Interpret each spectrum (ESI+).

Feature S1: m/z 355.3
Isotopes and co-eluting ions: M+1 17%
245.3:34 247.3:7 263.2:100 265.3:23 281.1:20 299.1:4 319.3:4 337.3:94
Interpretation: Tentative composition C21H39O4+. It comes off at 87.0 min. CE 35.

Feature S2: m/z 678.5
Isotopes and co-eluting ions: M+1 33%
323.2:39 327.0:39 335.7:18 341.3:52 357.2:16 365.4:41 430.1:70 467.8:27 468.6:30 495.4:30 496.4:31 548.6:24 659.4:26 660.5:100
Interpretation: Tentative composition C36H73NO8P+. It comes off at 86.8 min. CE 35.

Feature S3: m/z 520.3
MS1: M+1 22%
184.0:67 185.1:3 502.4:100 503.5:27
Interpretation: Tentative composition C26H51NO7P+. This scan alone may not settle the call. It comes off at 86.9 min. CE 35.

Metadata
Listed for the study as a whole: food metagenome, blank sample
Mass spectrometer: LTQ-FT (Thermo Fisher Scientific)
This injection: organism: food metagenome; food: Bread
Study: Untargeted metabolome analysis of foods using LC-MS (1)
